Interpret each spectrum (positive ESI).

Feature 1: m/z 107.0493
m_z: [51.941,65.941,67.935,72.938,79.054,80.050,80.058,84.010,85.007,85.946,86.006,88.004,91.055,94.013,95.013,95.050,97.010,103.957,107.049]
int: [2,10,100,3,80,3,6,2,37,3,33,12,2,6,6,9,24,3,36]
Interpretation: Composition C7H7O+; not identified further. Some main peaks are unassigned, so the spectrum may be mixed. It comes off at 4 s.

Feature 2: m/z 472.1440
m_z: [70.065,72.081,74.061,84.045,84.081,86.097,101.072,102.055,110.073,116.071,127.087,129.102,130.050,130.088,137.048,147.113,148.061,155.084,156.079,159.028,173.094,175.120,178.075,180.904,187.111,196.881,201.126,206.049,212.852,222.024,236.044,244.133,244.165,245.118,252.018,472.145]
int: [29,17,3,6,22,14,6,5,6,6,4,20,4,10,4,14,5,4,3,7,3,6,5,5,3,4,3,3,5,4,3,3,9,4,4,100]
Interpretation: Ion C17H31KN5O4S2+, likely [M+K]+ of C17H31N5O4S2; structure open. This ion alone may not settle the call. It comes off at 21 s.
Annotated peaks: 472.145 C17H31KN5O4S2+ (precursor); 244.165 C11H22N3O3+; 180.904 CH2KO4S2+; 175.120 C6H15N4O2+; 156.079 C6H15KNO+; 155.084 C7H16KO+; 147.113 C6H15N2O2+; 137.048 C5H10KN2+; 129.102 C6H13N2O+; 127.087 C6H11N2O+; 116.071 C5H10NO2+; 102.055 C4H8NO2+; 101.072 C4H9N2O+; 86.097 C5H12N+; 84.081 C5H10N+; 84.045 C4H6NO+; 74.061 C3H8NO+; 72.081 C4H10N+; 70.065 C4H8N+

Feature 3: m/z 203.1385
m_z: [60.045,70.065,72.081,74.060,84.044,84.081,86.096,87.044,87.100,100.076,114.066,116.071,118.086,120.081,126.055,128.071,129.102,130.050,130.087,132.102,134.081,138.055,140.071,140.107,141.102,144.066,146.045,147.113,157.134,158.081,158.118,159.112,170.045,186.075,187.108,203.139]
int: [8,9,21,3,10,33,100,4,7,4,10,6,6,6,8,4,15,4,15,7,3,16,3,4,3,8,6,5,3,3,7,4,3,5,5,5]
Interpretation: Ion C9H19N2O3+, likely [M+H]+ of C9H18N2O3; structure open. Class: Carboxylic acids and derivatives. It comes off at 24 s.
Annotated peaks: 203.139 C9H19N2O3+ (precursor); 187.108 C8H15N2O3+ (loss of CH4); 158.118 C8H16NO2+ (loss of CH3NO); 147.113 C6H15N2O2+ (loss of C3H4O); 144.066 C6H10NO3+ (loss of C3H9N); 132.102 C6H14NO2+ (loss of C3H5NO); 130.087 C6H12NO2+ (loss of C3H7NO); 129.102 C6H13N2O+ (loss of C3H6O2); 126.055 C6H8NO2+ (loss of C3H11NO); 120.081 C8H10N+ (loss of CH9NO3); 118.086 C5H12NO2+ (loss of C4H7NO); 116.071 C5H10NO2+ (loss of C4H9NO); 86.096 C5H12N+; 84.081 C5H10N+; 84.044 C4H6NO+; 72.081 C4H10N+; 70.065 C4H8N+; 60.045 C2H6NO+

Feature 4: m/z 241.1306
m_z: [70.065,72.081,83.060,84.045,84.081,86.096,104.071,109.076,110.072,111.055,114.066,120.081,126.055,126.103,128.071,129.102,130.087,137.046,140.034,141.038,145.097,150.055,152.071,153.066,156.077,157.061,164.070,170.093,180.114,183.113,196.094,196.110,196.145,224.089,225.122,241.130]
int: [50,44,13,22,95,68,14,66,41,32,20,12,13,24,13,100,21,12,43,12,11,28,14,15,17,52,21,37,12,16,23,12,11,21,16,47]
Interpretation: Tentatively Anserine, Cn1cncc1CC(NC(=O)CCN)C(=O)O or a related isomer (C10H16N4O3, [M+H]+). A better scan would help confirm this. It comes off at 26 s.
Structure candidates for C10H16N4O3 [M+H]+, most likely first: Anserine, Cn1cncc1CC(NC(=O)CCN)C(=O)O 29%; Cn1cnc(CC(N)C(=O)OC(=O)CCN)c1 3%; something else 68%
Annotated peaks: 241.130 C10H17N4O3+ (precursor); 183.113 C9H15N2O2+ (loss of CH2N2O); 180.114 C9H14N3O+ (loss of CH3NO2); 170.093 C7H12N3O2+ (loss of C3H5NO); 164.070 C9H10NO2+ (loss of CH7N3O); 157.061 C6H9N2O3+ (loss of C4H8N2); 156.077 C6H10N3O2+ (loss of C4H7NO); 153.066 C7H9N2O2+ (loss of C3H8N2O); 152.071 C8H10NO2+ (loss of C2H7N3O); 150.055 C8H8NO2+ (loss of C2H9N3O); 145.097 C6H13N2O2+ (loss of C4H4N2O); 140.034 C6H6NO3+; 137.046 C5H5N4O+; 130.087 C6H12NO2+; 129.102 C6H13N2O+; 128.071 C6H10NO2+; 126.103 C6H12N3+; 126.055 C6H8NO2+; 120.081 C8H10N+; 114.066 C4H8N3O+; 111.055 C5H7N2O+; 110.072 C5H8N3+; 109.076 C6H9N2+; 104.071 C4H10NO2+; 86.096 C5H12N+; 84.081 C5H10N+; 84.045 C4H6NO+; 83.060 C4H7N2+; 72.081 C4H10N+; 70.065 C4H8N+

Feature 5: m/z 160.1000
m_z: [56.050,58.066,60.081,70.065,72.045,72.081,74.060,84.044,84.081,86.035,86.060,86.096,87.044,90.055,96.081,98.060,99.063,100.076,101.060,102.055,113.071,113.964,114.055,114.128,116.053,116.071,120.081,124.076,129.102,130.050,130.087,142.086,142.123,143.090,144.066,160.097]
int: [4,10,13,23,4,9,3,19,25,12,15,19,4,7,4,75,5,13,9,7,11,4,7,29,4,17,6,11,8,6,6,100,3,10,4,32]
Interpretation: By mass alone: 120.081 C8H10N+. No formula scored well. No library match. It comes off at 29 s.

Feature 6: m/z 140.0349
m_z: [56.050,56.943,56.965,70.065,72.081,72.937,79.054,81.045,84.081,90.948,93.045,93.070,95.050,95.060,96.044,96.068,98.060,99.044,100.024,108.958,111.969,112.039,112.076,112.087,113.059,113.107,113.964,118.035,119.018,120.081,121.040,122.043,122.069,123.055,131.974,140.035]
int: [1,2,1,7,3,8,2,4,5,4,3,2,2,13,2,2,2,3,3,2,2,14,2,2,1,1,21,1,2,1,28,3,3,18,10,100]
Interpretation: Ion formula probably C6H6NO3+. It comes off at 31 s.

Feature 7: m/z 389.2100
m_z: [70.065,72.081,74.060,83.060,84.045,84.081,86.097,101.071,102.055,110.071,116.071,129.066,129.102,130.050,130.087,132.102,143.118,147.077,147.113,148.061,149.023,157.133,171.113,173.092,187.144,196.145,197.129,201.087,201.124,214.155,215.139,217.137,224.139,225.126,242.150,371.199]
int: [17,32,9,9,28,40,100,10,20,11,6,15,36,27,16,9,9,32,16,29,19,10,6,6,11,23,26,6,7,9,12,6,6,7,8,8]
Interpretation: By mass alone: 130.050 C5H8NO3+, 116.071 C5H10NO2+, 102.055 C4H8NO2+, 101.071 C4H9N2O+, 86.097 C5H12N+, 84.081 C5H10N+, 84.045 C4H6NO+, 83.060 C4H7N2+, 74.060 C3H8NO+, 72.081 C4H10N+, 70.065 C4H8N+. Possible markers: 86.097 (leucine or isoleucine immonium), 84.081 (lysine or pipecolate immonium), 84.045 (glutamate or glutamine fragment). Ranked ion formulas (unconfirmed): C18H33N2O5S+ (100% of fragment height); C21H29N2O5+ (100% of fragment height). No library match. It comes off at 31 s.

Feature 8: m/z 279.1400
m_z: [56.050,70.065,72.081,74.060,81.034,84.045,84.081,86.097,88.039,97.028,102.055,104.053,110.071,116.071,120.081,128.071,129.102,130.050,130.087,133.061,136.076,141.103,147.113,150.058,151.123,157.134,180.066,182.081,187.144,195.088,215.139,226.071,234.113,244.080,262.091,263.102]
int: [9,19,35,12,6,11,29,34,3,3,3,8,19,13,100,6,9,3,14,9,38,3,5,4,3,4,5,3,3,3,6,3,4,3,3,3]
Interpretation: By mass alone: 116.071 C5H10NO2+, 84.045 C4H6NO+, 74.060 C3H8NO+, 72.081 C4H10N+, 70.065 C4H8N+, 56.050 C3H6N+. Possible markers: 70.065 (proline immonium). No formula scored well. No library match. It comes off at 33 s.

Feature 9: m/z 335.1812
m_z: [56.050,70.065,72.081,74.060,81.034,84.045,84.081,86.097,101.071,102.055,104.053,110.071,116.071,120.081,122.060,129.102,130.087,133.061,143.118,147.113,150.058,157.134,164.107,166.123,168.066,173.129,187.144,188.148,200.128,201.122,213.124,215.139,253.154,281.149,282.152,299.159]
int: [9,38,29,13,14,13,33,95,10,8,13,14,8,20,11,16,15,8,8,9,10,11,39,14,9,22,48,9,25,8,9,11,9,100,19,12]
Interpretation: Precursor loses 2 H2O to 299.159, 3 H2O to 281.149, C6H10O5 to 173.129. Ranked ion formulas (unconfirmed): C14H27N2O7+ (96% of fragment height); C15H31N2O2S2+ (91% of fragment height). If right, neutral C14H26N2O7, [M+H]+. Assuming C14H27N2O7+: fragments: 299.159 C14H23N2O5+, 281.149 C14H21N2O4+, 253.154 C13H21N2O3+, 215.139 C10H19N2O3+, 213.124 C10H17N2O3+, 201.122 C9H17N2O3+, 200.128 C10H18NO3+, 187.144 C9H19N2O2+, 173.129 C8H17N2O2+, 168.066 C8H10NO3+, 166.123 C10H16NO+, 164.107 C10H14NO+, 157.134 C8H17N2O+, 147.113 C6H15N2O2+, 143.118 C7H15N2O+, 133.061 C4H9N2O3+, 130.087 C6H12NO2+, 129.102 C6H13N2O+, 122.060 C7H8NO+, 120.081 C8H10N+, 116.071 C5H10NO2+, 102.055 C4H8NO2+, 101.071 C4H9N2O+, 86.097 C5H12N+, 84.081 C5H10N+, 84.045 C4H6NO+, 81.034 C5H5O+, 74.060 C3H8NO+, 72.081 C4H10N+, 70.065 C4H8N+, 56.050 C3H6N+. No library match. It comes off at 34 s.

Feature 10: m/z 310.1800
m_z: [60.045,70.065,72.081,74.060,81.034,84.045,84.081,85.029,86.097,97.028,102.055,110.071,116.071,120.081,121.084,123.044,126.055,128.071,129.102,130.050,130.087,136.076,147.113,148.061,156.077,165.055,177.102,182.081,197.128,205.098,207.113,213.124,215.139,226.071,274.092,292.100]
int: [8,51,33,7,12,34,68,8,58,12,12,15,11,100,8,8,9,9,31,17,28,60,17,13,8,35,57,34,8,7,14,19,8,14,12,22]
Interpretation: By mass alone: 120.081 C8H10N+, 116.071 C5H10NO2+, 102.055 C4H8NO2+, 86.097 C5H12N+, 85.029 C4H5O2+, 84.081 C5H10N+, 84.045 C4H6NO+, 74.060 C3H8NO+, 72.081 C4H10N+, 70.065 C4H8N+, 60.045 C2H6NO+. Possible markers: 120.081 (phenylalanine immonium), 86.097 (leucine or isoleucine immonium), 84.081 (lysine or pipecolate immonium). No formula scored well. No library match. It comes off at 41 s.

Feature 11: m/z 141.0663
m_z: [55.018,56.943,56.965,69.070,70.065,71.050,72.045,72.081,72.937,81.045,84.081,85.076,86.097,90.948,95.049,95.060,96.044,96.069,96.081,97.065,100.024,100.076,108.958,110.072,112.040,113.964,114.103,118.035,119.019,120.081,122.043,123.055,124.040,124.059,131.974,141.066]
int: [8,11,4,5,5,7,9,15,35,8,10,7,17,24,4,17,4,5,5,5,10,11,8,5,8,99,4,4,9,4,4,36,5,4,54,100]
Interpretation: Ion C6H9N2O2+, likely [M+H]+ of C6H8N2O2; structure open. Some main peaks are unassigned, so the spectrum may be mixed. It comes off at 43 s.

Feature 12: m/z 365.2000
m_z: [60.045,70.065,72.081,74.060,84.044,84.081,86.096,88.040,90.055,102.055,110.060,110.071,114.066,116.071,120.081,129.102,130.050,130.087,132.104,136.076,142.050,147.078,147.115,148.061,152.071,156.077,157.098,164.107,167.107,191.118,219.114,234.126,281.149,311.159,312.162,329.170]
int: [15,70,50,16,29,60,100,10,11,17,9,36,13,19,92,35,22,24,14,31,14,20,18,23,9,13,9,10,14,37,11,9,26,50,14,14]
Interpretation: By mass alone: 142.050 C6H8NO3+, 130.050 C5H8NO3+, 120.081 C8H10N+, 116.071 C5H10NO2+, 102.055 C4H8NO2+, 90.055 C3H8NO2+, 88.040 C3H6NO2+, 86.096 C5H12N+, 84.081 C5H10N+, 84.044 C4H6NO+, 74.060 C3H8NO+, 72.081 C4H10N+, 70.065 C4H8N+, 60.045 C2H6NO+. Possible markers: 120.081 (phenylalanine immonium), 86.096 (leucine or isoleucine immonium), 84.081 (lysine or pipecolate immonium). No formula scored well. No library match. It comes off at 44 s.

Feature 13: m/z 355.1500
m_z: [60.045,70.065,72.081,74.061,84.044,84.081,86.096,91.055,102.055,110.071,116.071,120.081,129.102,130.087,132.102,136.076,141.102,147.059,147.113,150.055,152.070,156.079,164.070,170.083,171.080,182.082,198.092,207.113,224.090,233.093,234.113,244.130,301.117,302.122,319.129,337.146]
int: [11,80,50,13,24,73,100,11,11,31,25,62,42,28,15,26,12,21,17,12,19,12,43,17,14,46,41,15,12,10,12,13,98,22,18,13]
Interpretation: Ion formula probably C16H23N2O7+. This ion alone may not settle the call. It comes off at 51 s.
Annotated peaks: 319.129 C16H19N2O5+ (loss of 2 H2O); 301.117 C16H17N2O4+ (loss of 3 H2O); 234.113 C13H16NO3+; 233.093 C12H13N2O3+; 207.113 C11H15N2O2+; 198.092 C13H12NO+; 182.082 C9H12NO3+; 171.080 C12H11O+; 164.070 C9H10NO2+; 152.070 C8H10NO2+; 150.055 C8H8NO2+; 147.113 C6H15N2O2+; 141.102 C7H13N2O+; 136.076 C8H10NO+; 132.102 C6H14NO2+; 130.087 C6H12NO2+; 129.102 C6H13N2O+; 120.081 C8H10N+; 116.071 C5H10NO2+; 102.055 C4H8NO2+; 91.055 C7H7+; 86.096 C5H12N+; 84.081 C5H10N+; 84.044 C4H6NO+; 74.061 C3H8NO+; 72.081 C4H10N+; 70.065 C4H8N+; 60.045 C2H6NO+

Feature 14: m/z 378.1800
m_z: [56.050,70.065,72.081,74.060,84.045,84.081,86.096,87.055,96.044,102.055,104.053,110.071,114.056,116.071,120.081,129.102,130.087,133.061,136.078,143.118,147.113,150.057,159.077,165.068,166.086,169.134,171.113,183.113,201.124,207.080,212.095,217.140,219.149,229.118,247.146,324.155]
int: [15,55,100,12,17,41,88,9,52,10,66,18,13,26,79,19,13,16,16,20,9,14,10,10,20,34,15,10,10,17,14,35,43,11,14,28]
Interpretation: By mass alone: 120.081 C8H10N+, 116.071 C5H10NO2+, 114.056 C5H8NO2+, 102.055 C4H8NO2+, 87.055 C3H7N2O+, 86.096 C5H12N+, 84.081 C5H10N+, 84.045 C4H6NO+, 74.060 C3H8NO+, 72.081 C4H10N+, 70.065 C4H8N+, 56.050 C3H6N+. Possible markers: 120.081 (phenylalanine immonium), 86.096 (leucine or isoleucine immonium), 84.081 (lysine or pipecolate immonium). No formula scored well. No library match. It comes off at 53 s.

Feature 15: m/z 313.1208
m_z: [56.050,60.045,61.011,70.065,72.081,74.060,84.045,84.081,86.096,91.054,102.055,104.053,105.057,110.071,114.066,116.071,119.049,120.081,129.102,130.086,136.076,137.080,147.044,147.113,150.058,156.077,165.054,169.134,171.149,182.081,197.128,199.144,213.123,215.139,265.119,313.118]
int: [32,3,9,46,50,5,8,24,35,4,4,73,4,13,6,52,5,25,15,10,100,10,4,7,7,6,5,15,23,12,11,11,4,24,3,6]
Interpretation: Likely Methionyl-tyrosine, CSCCC(N)C(=O)NC(Cc1ccc(O)cc1)C(=O)O or a close isomer (C14H20N2O4S, [M+H]+). Class: Carboxylic acids and derivatives. It comes off at 64 s.
Structure candidates for C14H20N2O4S [M+H]+, most likely first: Methionyl-tyrosine, CSCCC(N)C(=O)NC(Cc1ccc(O)cc1)C(=O)O 75%; something else 25%
Annotated peaks: 215.139 C10H19N2O3+ (loss of C4H2OS); 199.144 C10H19N2O2+; 197.128 C10H17N2O2+; 182.081 C9H12NO3+; 169.134 C9H17N2O+; 165.054 C9H9O3+; 150.058 C5H12NO2S+; 147.113 C6H15N2O2+; 136.076 C8H10NO+; 130.086 C6H12NO2+; 129.102 C6H13N2O+; 120.081 C8H10N+; 119.049 C8H7O+; 116.071 C5H10NO2+; 104.053 C4H10NS+; 102.055 C4H8NO2+; 91.054 C7H7+; 86.096 C5H12N+; 84.081 C5H10N+; 84.045 C4H6NO+; 74.060 C3H8NO+; 72.081 C4H10N+; 70.065 C4H8N+; 61.011 C2H5S+; 56.050 C3H6N+

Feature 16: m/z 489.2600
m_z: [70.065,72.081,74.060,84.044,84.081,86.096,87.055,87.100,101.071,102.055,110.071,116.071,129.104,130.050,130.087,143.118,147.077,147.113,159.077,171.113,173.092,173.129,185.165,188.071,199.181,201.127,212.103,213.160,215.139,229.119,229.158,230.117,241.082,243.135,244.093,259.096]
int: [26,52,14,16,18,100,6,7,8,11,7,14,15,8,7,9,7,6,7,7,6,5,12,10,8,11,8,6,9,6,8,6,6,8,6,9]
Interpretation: By mass alone: 130.050 C5H8NO3+, 116.071 C5H10NO2+, 102.055 C4H8NO2+, 101.071 C4H9N2O+, 87.055 C3H7N2O+, 86.096 C5H12N+, 84.081 C5H10N+, 84.044 C4H6NO+, 74.060 C3H8NO+, 72.081 C4H10N+, 70.065 C4H8N+. Possible markers: 86.096 (leucine or isoleucine immonium), 84.081 (lysine or pipecolate immonium), 84.044 (glutamate or glutamine fragment). No formula scored well. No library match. It comes off at 66 s.

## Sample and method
Species: Mus musculus
Acquired on: Q Exactive
Genotype: Ldlr knockout
Health: healthy
Material: feces
Method: RPLC positive mode Q Exactive
Time: age 10 weeks
Medium: high-fat diet
Treatment: air (control)
Dataset: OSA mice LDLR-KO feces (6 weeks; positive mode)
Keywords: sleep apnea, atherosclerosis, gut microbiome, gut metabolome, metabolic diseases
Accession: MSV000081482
